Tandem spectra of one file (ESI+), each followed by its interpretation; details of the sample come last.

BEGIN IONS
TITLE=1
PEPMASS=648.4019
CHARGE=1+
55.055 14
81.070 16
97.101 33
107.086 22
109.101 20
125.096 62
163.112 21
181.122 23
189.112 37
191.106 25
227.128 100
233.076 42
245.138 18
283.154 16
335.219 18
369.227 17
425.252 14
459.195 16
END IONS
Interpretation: By mass alone: 109.101 C8H13+, 107.086 C8H11+, 97.101 C7H13+, 81.070 C6H9+, 55.055 C4H7+. RT = 3.6 min

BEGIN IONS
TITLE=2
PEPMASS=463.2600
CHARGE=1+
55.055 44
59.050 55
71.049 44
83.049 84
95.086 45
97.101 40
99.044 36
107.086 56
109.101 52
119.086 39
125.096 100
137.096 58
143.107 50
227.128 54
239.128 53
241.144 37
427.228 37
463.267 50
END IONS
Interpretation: Ranked ion formulas (unconfirmed): C26H40O5P+, score 0.13. By mass alone: 119.086 C9H11+, 109.101 C8H13+, 107.086 C8H11+, 97.101 C7H13+, 95.086 C7H11+, 59.050 C3H7O+, 55.055 C4H7+. RT = 3.1 min

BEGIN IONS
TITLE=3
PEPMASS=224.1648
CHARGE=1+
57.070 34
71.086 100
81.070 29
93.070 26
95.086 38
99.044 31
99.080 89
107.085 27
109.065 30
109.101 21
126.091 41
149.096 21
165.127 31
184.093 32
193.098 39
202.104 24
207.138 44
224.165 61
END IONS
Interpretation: Ion C13H22NO2+, likely [M+H]+ of C13H21NO2; structure open. RT = 3.5 min.
Annotated peaks: 57.070 C4H9+ | 71.086 C5H11+ | 81.070 C6H9+ | 93.070 C7H9+ | 95.086 C7H11+ | 99.044 C5H7O2+ | 99.080 C6H11O+ | 107.085 C8H11+ | 109.065 C7H9O+ | 109.101 C8H13+ | 126.091 C7H12NO+ (loss of C6H10O) | 149.096 C10H13O+ (loss of C3H9NO) | 165.127 C11H17O+ (loss of C2H5NO) | 207.138 C13H19O2+ (loss of NH3) | 224.165 C13H22NO2+ precursor

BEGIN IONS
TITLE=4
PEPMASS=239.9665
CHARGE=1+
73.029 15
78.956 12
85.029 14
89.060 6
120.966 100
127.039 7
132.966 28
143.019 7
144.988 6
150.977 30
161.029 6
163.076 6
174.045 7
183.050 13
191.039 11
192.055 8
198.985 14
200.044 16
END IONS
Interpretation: Unassigned. RT = 0.3 min

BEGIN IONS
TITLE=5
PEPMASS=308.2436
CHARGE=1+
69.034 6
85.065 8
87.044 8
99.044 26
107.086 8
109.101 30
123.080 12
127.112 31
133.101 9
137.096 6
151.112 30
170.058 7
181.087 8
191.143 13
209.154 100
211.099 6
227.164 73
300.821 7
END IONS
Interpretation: Ion C15H34NO5+, likely [M+NH4]+ of C15H30O5; structure open. RT = 1.3 min.
Annotated peaks: 69.034 C4H5O+ | 85.065 C5H9O+ | 87.044 C4H7O2+ | 99.044 C5H7O2+ | 107.086 C8H11+ | 109.101 C8H13+ | 123.080 C8H11O+ | 127.112 C8H15O+ | 133.101 C10H13+ | 137.096 C9H13O+ | 151.112 C10H15O+ | 191.143 C13H19O+ | 209.154 C13H21O2+ (loss of C2H13NO3) | 227.164 C13H23O3+ (loss of C2H11NO2)

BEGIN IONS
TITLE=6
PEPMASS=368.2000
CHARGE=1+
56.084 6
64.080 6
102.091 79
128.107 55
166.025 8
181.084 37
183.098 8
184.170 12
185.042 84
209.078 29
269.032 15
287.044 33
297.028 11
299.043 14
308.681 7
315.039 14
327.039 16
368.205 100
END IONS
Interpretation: Ranked ion formulas (unconfirmed): C18H30N3O3S+, score 0.09. RT = 1.3 min

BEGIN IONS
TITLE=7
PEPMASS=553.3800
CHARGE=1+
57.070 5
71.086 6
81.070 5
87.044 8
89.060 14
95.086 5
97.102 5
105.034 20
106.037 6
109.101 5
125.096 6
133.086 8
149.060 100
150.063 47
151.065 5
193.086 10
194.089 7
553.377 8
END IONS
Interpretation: By mass alone: 89.060 C4H9O2+, 87.044 C4H7O2+, 71.086 C5H11+. RT = 4.2 min

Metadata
Source: Homo sapiens
Acquired on: Q Exactive
Extract: ethanol-water (9:1)
Material: arm skin swab
Method: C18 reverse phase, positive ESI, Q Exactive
Time: day 3
